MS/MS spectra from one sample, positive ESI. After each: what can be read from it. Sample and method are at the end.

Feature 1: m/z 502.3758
85.077/0.04, 85.102/0.16, 87.045/0.11, 87.093/0.03, 89.060/1.00, 90.064/0.05, 112.088/0.04, 121.065/0.48 [C8H9O+], 133.086/0.66, 134.090/0.04, 147.082/0.10, 149.097/0.04, 163.113/0.03, 163.871/0.03, 165.091/0.32 [C10H13O2+], 166.097/0.04, 177.115/0.18, 195.126/0.03, 209.120/0.12 [C15H15N+•], 247.209/0.16, 248.211/0.03, 291.232/0.23, 292.237/0.03, 319.112/0.06, 335.263/0.04, 359.206/0.43 [C18H31O7+ (loss of C9H21N)], 360.215/0.10, 375.171/0.18, 431.241/0.05, 464.403/0.03, 485.347/0.23 [C27H49O7+ (loss of NH3)], 486.358/0.10, 487.302/0.03, 489.049/0.03
Result: Tentatively CCCCCCCCCc1ccc(OCCOCCOCCOCCOCCOCCO)cc1 or a related isomer (C27H48O7, [M+NH4]+). Likely class: Benzene and substituted derivatives. tR 392 s.
Chance of each structure for C27H48O7 [M+NH4]+: CCCCCCC(C)(C)c1ccc(OCCOCCOCCOCCOCCOCCO)cc1: 0.21; CCCCCCCCCc1ccc(OCCOCCOCCOCCOCCOCCO)cc1: 0.14; none of these: 0.65

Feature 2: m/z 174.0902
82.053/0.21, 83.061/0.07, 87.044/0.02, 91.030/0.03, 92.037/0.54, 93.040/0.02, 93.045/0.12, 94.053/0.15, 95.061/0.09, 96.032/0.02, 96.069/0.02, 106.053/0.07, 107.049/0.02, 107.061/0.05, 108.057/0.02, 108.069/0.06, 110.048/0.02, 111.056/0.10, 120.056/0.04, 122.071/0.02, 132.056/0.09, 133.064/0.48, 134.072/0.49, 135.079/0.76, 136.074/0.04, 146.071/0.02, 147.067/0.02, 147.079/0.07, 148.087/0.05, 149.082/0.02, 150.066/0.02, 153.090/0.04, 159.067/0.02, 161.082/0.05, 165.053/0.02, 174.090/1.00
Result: By mass alone: 161.082 C8H9N4+, 134.072 C7H8N3+, 132.056 C7H6N3+, 120.056 C6H6N3+, 107.061 C6H7N2+. tR 393 s.

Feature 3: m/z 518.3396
85.077/0.03, 87.045/0.02, 89.061/0.12, 133.087/0.03, 251.047/0.41 [C12H12O4P+], 252.053/0.04, 307.109/0.52 [C16H20O4P+], 308.119/0.09, 359.839/0.02, 363.172/1.00 [C20H28O4P+ (loss of C10H21N)], 364.175/0.28, 365.182/0.03, 419.234/0.36 [C24H36O4P+ (loss of C6H13N)], 420.246/0.12, 420.383/0.02, 475.298/0.18 [C28H44O4P+ (loss of C2H5N)], 476.310/0.07, 507.131/0.02
Result: Tentative composition C30H49NO4P+. tR 393 s.
Chance of each structure for C30H45O4P [M+NH4]+: C=COP(=O)(Oc1ccc(C(C)(C)C)cc1C(C)(C)C)Oc1ccc(C(C)(C)C)cc1C(C)(C)C (in silico): 0.18; none of these: 0.82

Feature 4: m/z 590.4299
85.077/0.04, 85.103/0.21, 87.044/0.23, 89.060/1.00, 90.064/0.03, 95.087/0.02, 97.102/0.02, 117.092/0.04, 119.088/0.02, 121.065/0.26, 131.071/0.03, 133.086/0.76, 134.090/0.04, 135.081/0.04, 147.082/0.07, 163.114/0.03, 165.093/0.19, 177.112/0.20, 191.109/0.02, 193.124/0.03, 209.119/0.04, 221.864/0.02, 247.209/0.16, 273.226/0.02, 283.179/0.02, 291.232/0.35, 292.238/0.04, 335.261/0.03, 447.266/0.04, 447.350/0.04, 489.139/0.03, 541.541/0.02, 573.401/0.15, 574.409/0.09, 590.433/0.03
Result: By mass alone: 121.065 C8H9O+, 89.060 C4H9O2+, 87.044 C4H7O2+. Possible markers: 89.060 (polyethylene glycol unit). tR 393 s.

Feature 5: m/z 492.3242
251.022/0.02, 251.046/0.48 [C12H12O4P+], 252.050/0.07, 307.075/0.03, 307.109/0.62 [C16H20O4P+ (loss of C12H27N)], 308.113/0.14, 363.109/0.03, 363.130/0.04, 363.172/1.00 [C20H28O4P+ (loss of C8H19N)], 364.175/0.27, 419.234/0.41 [C24H36O4P+ (loss of C4H11N)], 420.238/0.11, 421.246/0.02, 475.297/0.17 [C28H44O4P+ (loss of NH3)], 476.299/0.07
Result: Tentatively bis(2,4-ditert-butylphenyl) hydrogen phosphate, CC(C)(C)c1ccc(OP(=O)(O)Oc2ccc(C(C)(C)C)cc2C(C)(C)C)c(C(C)(C)C)c1 (C28H43O4P, [M+NH4]+). Likely class: Organic phosphoric acids and derivatives. tR 394 s.
Chance of each structure for C28H43O4P [M+NH4]+: bis(2,4-ditert-butylphenyl) hydrogen phosphate, CC(C)(C)c1ccc(OP(=O)(O)Oc2ccc(C(C)(C)C)cc2C(C)(C)C)c(C(C)(C)C)c1: 0.64; bis(2,6-ditert-butylphenyl) hydrogen phosphate, CC(C)(C)c1cccc(C(C)(C)C)c1OP(=O)(O)Oc1c(C(C)(C)C)cccc1C(C)(C)C: 0.04; bis(3,5-ditert-butylphenyl) hydrogen phosphate, CC(C)(C)c1cc(OP(=O)(O)Oc2cc(C(C)(C)C)cc(C(C)(C)C)c2)cc(C(C)(C)C)c1: 0.03; none of these: 0.29

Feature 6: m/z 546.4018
85.077/0.05, 85.102/0.19 [C6H13+], 87.045/0.15, 89.060/1.00, 90.064/0.03, 93.071/0.04, 95.086/0.03, 110.072/0.04, 119.050/0.02, 121.065/0.33 [C8H9O+], 125.844/0.02, 131.958/0.03, 133.086/0.71, 134.090/0.05, 147.081/0.08 [C10H11O+], 149.097/0.03, 163.113/0.03, 165.091/0.23 [C10H13O2+], 177.112/0.23, 209.120/0.11 [C15H15N+•], 247.205/0.21 [C17H27O+], 248.211/0.04, 262.248/0.02, 291.231/0.30 [C19H31O2+], 292.238/0.03, 314.807/0.02, 315.185/0.03, 335.261/0.05, 403.233/0.18 [C20H35O8+ (loss of C9H21N)], 404.242/0.04, 449.651/0.03, 475.236/0.03, 501.821/0.03, 529.373/0.20 [C29H53O8+ (loss of NH3)], 530.389/0.09, 546.409/0.03
Result: Tentatively CCCCCCCCCc1ccc(OCCOCCOCCOCCOCCOCCOCCO)cc1 or a related isomer (C29H52O8, [M+NH4]+). tR 394 s.
Chance of each structure for C29H52O8 [M+NH4]+: CCCCCCCCCc1ccc(OCCOCCOCCOCCOCCOCCOCCO)cc1: 0.22; CCCCCCC(C)(C)c1ccc(OCCOCCOCCOCCOCCOCCOCCO)cc1: 0.18; none of these: 0.60

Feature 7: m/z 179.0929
81.045/0.05 [C4H5N2+ (loss of C4H6N2O)], 83.061/0.03, 95.061/0.22 [C5H7N2+ (loss of C3H4N2O)], 96.056/0.07 [C4H6N3+ (loss of C4H5NO)], 97.040/0.03, 97.076/0.08 [C5H9N2+ (loss of C3H2N2O)], 98.072/0.03, 109.076/0.03, 110.072/0.12 [C5H8N3+ (loss of C3H3NO)], 111.080/0.03, 111.092/0.06 [C6H11N2+ (loss of C2N2O)], 111.969/0.03, 112.087/0.08 [C5H10N3+ (loss of C3HNO)], 116.972/0.09, 120.056/0.06 [C6H6N3+ (loss of C2H5NO)], 121.076/0.03, 122.071/0.08 [C6H8N3+ (loss of C2H3NO)], 123.092/0.03, 124.087/0.02, 134.071/0.03, 136.087/0.12 [C7H10N3+ (loss of HNCO)], 137.082/1.00 [C6H9N4+ (loss of C2H2O)], 137.107/0.03, 138.066/0.05 [C6H8N3O+ (loss of C2H3N)], 138.087/0.06, 138.102/0.13, 139.061/0.07 [C5H7N4O+ (loss of C3H4)], 139.074/0.02, 139.098/0.09, 139.988/0.04, 152.082/0.02, 155.975/0.03, 161.082/0.06 [C8H9N4+ (loss of H2O)], 162.102/0.05, 163.097/0.03, 179.093/0.20 [precursor]
Result: Ion C8H11N4O+, likely [M+H]+ of C8H10N4O; structure open. tR 396 s.

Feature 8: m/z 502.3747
85.077/0.05, 85.102/0.27 [C6H13+], 89.060/1.00, 90.064/0.04, 121.065/0.48 [C8H9O+], 133.086/0.52, 147.082/0.07, 149.097/0.04 [C10H13O+], 165.091/0.28 [C10H13O2+], 177.115/0.16, 202.891/0.04, 209.121/0.20 [C15H15N+•], 247.209/0.17, 285.086/0.04, 291.237/0.31, 315.184/0.04, 320.166/0.04, 359.205/0.46 [C18H31O7+ (loss of C9H21N)], 360.213/0.05, 375.176/0.12, 431.239/0.05, 485.350/0.24, 486.358/0.08
Result: Tentatively CCCCCCCCCc1ccc(OCCOCCOCCOCCOCCOCCO)cc1 or a related isomer (C27H48O7, [M+NH4]+). Likely class: Benzene and substituted derivatives. tR 398 s.
Chance of each structure for C27H48O7 [M+NH4]+: CCCCCCC(C)(C)c1ccc(OCCOCCOCCOCCOCCOCCO)cc1: 0.21; CCCCCCCCCc1ccc(OCCOCCOCCOCCOCCOCCO)cc1: 0.14; none of these: 0.65

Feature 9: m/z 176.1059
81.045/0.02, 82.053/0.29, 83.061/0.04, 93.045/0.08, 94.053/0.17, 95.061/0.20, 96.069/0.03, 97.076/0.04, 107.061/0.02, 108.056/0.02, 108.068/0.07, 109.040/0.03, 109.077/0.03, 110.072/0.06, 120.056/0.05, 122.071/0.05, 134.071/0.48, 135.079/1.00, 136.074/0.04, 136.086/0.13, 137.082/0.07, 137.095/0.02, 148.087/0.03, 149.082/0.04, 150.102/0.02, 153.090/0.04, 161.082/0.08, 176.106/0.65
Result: Tentative composition C11H14NO+. This scan alone may not settle the call. tR 399 s.

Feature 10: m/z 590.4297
81.071/0.04, 85.077/0.06, 85.102/0.18 [C6H13+], 87.045/0.21 [C4H7O2+], 89.060/1.00, 93.071/0.03, 95.087/0.03, 108.997/0.02, 115.076/0.03, 121.065/0.24 [C8H9O+], 131.071/0.04, 133.086/0.74, 147.082/0.05, 147.118/0.03, 165.093/0.19, 177.112/0.21, 191.109/0.03, 209.118/0.03, 247.209/0.17, 248.212/0.04, 291.232/0.29 [C19H31O2+], 292.238/0.04, 292.362/0.03, 335.264/0.04, 343.388/0.03, 447.264/0.10, 447.353/0.05, 496.903/0.03, 509.578/0.03, 573.410/0.15, 574.408/0.05, 590.433/0.05 [precursor]
Result: Tentatively CCCCCCCCCc1ccc(OCCOCCOCCOCCOCCOCCOCCOCCO)cc1 or a related isomer (C31H56O9, [M+NH4]+). Likely class: Phenol ethers. tR 399 s.
Chance of each structure for C31H56O9 [M+NH4]+: CCCCCCCCCc1ccc(OCCOCCOCCOCCOCCOCCOCCOCCO)cc1: 0.30; CCCCCCC(C)(C)c1ccc(OCCOCCOCCOCCOCCOCCOCCOCCO)cc1: 0.20; none of these: 0.50

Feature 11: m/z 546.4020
85.077/0.05, 85.103/0.20, 87.045/0.17, 87.093/0.03, 89.060/1.00, 90.064/0.05, 93.071/0.03, 110.072/0.06, 117.093/0.06, 121.065/0.30 [C8H9O+], 131.072/0.03, 133.086/0.78, 147.082/0.06, 154.962/0.03, 165.091/0.23 [C10H13O2+], 177.101/0.05, 177.112/0.22, 209.120/0.15 [C15H15N+•], 247.209/0.17, 291.231/0.30 [C19H31O2+], 292.239/0.03, 335.261/0.04, 354.666/0.03, 403.239/0.16, 447.352/0.03, 529.381/0.19, 530.384/0.10
Result: Tentatively CCCCCCCCCc1ccc(OCCOCCOCCOCCOCCOCCOCCO)cc1 or a related isomer (C29H52O8, [M+NH4]+). Likely class: Benzene and substituted derivatives. tR 400 s.
Chance of each structure for C29H52O8 [M+NH4]+: CCCCCCCCCc1ccc(OCCOCCOCCOCCOCCOCCOCCO)cc1: 0.22; CCCCCCC(C)(C)c1ccc(OCCOCCOCCOCCOCCOCCOCCO)cc1: 0.18; none of these: 0.60

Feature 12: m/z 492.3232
85.077/0.02, 89.060/0.05, 251.046/0.40 [C12H12O4P+], 252.055/0.03, 307.109/0.54 [C16H20O4P+ (loss of C12H27N)], 308.113/0.13, 334.810/0.02, 363.129/0.04, 363.172/1.00 [C20H28O4P+ (loss of C8H19N)], 364.175/0.29, 379.810/0.03, 419.234/0.46 [C24H36O4P+ (loss of C4H11N)], 420.236/0.14, 424.808/0.03, 469.807/0.02, 475.299/0.20 [C28H44O4P+ (loss of NH3)], 476.307/0.08, 487.821/0.03
Result: Tentatively bis(2,4-ditert-butylphenyl) hydrogen phosphate, CC(C)(C)c1ccc(OP(=O)(O)Oc2ccc(C(C)(C)C)cc2C(C)(C)C)c(C(C)(C)C)c1 (C28H43O4P, [M+NH4]+). Likely class: Organic phosphoric acids and derivatives. tR 401 s.
Chance of each structure for C28H43O4P [M+NH4]+: bis(2,4-ditert-butylphenyl) hydrogen phosphate, CC(C)(C)c1ccc(OP(=O)(O)Oc2ccc(C(C)(C)C)cc2C(C)(C)C)c(C(C)(C)C)c1: 0.63; bis(2,6-ditert-butylphenyl) hydrogen phosphate, CC(C)(C)c1cccc(C(C)(C)C)c1OP(=O)(O)Oc1c(C(C)(C)C)cccc1C(C)(C)C: 0.04; bis(3,5-ditert-butylphenyl) hydrogen phosphate, CC(C)(C)c1cc(OP(=O)(O)Oc2cc(C(C)(C)C)cc(C(C)(C)C)c2)cc(C(C)(C)C)c1: 0.03; none of these: 0.30

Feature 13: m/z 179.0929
81.045/0.06 [C4H5N2+ (loss of C4H6N2O)], 83.061/0.03, 95.061/0.25 [C5H7N2+ (loss of C3H4N2O)], 96.056/0.07 [C4H6N3+ (loss of C4H5NO)], 97.040/0.03, 97.076/0.10 [C5H9N2+ (loss of C3H2N2O)], 98.072/0.04, 99.056/0.03, 109.076/0.04, 110.072/0.16 [C5H8N3+ (loss of C3H3NO)], 111.080/0.03, 111.092/0.07 [C6H11N2+ (loss of C2N2O)], 111.969/0.03, 112.087/0.11 [C5H10N3+ (loss of C3HNO)], 116.972/0.10, 120.056/0.06 [C6H6N3+ (loss of C2H5NO)], 121.076/0.04, 122.071/0.09 [C6H8N3+ (loss of C2H3NO)], 123.092/0.03, 124.087/0.03, 134.072/0.03, 136.087/0.15 [C7H10N3+ (loss of HNCO)], 137.082/1.00 [C6H9N4+ (loss of C2H2O)], 137.107/0.04, 138.067/0.06 [C6H8N3O+ (loss of C2H3N)], 138.086/0.07, 138.102/0.16, 139.061/0.07 [C5H7N4O+ (loss of C3H4)], 139.098/0.08, 139.988/0.04, 155.974/0.03, 161.082/0.07 [C8H9N4+ (loss of H2O)], 162.102/0.07, 163.097/0.05, 164.118/0.03, 179.093/0.23 [precursor]
Result: Ion C8H11N4O+, likely [M+H]+ of C8H10N4O; structure open. tR 401 s.

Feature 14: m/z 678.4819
85.077/0.06, 85.102/0.24, 87.045/0.40 [C4H7O2+], 89.060/1.00 [C4H9O2+], 95.087/0.04, 99.082/0.14, 101.061/0.08 [C5H9O2+], 108.087/0.05, 115.075/0.31 [C6H11O2+], 117.091/0.44 [C6H13O2+], 121.066/0.07 [C8H9O+], 131.072/0.06, 133.086/0.68, 135.082/0.05, 143.119/0.04, 147.082/0.04, 157.124/0.04, 163.114/0.05, 175.135/0.20 [C12H17N+•], 177.114/0.23 [C11H15NO+•], 227.143/0.04, 233.178/0.05, 247.209/0.17, 248.212/0.04, 255.236/0.04, 291.236/0.24, 297.283/0.15, 335.267/0.05, 447.353/0.05, 495.274/0.06, 661.456/0.06 [C35H65O11+ (loss of NH3)]
Result: Tentative composition C35H68NO11+. This scan alone may not settle the call. tR 402 s.

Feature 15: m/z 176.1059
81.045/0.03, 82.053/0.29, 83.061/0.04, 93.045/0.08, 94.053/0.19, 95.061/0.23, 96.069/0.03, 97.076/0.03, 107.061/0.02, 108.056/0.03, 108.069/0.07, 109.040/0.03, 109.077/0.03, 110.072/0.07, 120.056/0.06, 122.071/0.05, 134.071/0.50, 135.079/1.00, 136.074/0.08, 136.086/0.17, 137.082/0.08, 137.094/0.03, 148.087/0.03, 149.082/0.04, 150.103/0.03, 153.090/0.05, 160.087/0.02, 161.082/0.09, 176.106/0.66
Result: Tentative composition C11H14NO+. This scan alone may not settle the call. tR 405 s.

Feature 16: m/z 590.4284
81.071/0.03, 85.077/0.06, 85.102/0.28 [C6H13+], 87.045/0.19, 87.093/0.03, 89.060/1.00, 97.034/0.03, 101.061/0.03, 112.089/0.04, 115.076/0.03, 117.092/0.13 [C6H13O2+], 121.066/0.16, 131.071/0.04 [C6H11O3+], 133.086/0.65, 143.842/0.03, 150.188/0.03, 165.093/0.14, 175.099/0.04, 177.113/0.25, 177.128/0.03, 194.134/0.03, 247.209/0.18, 291.233/0.27 [C19H31O2+], 292.239/0.04, 335.261/0.06, 447.260/0.04, 447.351/0.05, 458.281/0.03, 506.489/0.03, 511.968/0.03, 573.408/0.05, 574.413/0.04, 579.863/0.03
Result: Tentatively CCCCCCCCCc1ccc(OCCOCCOCCOCCOCCOCCOCCOCCO)cc1 or a related isomer (C31H56O9, [M+NH4]+). Likely class: Phenol ethers. tR 405 s.
Chance of each structure for C31H56O9 [M+NH4]+: CCCCCCCCCc1ccc(OCCOCCOCCOCCOCCOCCOCCOCCO)cc1: 0.30; CCCCCCC(C)(C)c1ccc(OCCOCCOCCOCCOCCOCCOCCOCCO)cc1: 0.20; none of these: 0.50

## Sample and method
Listed for the study as a whole: Homo sapiens, environmental samples
Mass spectrometer: Orbitrap (Q-Exactive)
Study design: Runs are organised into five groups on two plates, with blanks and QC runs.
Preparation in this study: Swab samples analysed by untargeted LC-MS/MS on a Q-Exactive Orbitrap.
Sample: material: swab
